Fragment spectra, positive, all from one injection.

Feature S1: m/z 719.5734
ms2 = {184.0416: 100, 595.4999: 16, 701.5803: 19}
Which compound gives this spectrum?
Best ion formula, uncertain: C39H80N2O7P+. This scan alone may not settle the call. Some main peaks are unassigned, so the spectrum may be mixed. Retention time: 1048 s.

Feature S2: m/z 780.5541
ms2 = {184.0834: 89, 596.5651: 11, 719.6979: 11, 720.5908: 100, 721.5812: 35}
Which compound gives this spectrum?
Best ion formula, uncertain: C44H79NO8P+. This scan alone may not settle the call. Retention time: 1057 s.

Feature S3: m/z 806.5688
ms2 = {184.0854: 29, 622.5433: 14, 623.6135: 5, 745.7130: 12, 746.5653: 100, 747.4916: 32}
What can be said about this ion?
Best ion formula, uncertain: C46H81NO8P+. This scan alone may not settle the call. Retention time: 1060 s.

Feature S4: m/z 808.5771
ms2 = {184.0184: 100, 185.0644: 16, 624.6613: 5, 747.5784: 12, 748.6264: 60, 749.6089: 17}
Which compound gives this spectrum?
Best ion formula, uncertain: C46H81NO8P+. The selected precursor is its M+2 isotope peak. Retention time: 1061 s.

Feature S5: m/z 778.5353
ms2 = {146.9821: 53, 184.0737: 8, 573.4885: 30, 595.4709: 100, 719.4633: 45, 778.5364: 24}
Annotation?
Best ion formula, uncertain: C42H78NNaO8P+. (p = 0.51). Retention time: 1063 s.
Peak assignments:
- m/z 778.5364 precursor
- m/z 719.4633 C39H69NaO8P+ (loss of C3H9N)
- m/z 146.9821 C2H5NaO4P+

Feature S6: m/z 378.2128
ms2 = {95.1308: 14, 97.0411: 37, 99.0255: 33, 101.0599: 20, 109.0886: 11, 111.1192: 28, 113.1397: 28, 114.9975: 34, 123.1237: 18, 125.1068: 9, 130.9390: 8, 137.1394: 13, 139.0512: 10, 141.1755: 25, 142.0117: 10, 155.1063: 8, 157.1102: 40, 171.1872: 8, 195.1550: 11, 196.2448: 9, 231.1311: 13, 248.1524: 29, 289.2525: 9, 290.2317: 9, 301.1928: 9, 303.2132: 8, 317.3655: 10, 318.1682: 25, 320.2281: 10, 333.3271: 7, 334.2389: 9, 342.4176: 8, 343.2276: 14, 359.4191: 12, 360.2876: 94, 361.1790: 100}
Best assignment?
Best ion formula, uncertain: C17H32NO8+. This scan alone may not settle the call. Retention time: 1071 s.

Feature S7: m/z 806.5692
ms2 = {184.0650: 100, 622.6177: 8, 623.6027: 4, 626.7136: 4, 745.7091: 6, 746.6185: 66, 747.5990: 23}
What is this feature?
Best ion formula, uncertain: C46H81NO8P+. (p = 0.82). Retention time: 1080 s.

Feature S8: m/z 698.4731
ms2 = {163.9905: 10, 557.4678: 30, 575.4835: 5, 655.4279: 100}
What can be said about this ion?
Composition C36H70NNaO8P+; not identified further. This scan alone may not settle the call. Retention time: 1083 s.

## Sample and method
Instrument: LTQ Velos ETD
This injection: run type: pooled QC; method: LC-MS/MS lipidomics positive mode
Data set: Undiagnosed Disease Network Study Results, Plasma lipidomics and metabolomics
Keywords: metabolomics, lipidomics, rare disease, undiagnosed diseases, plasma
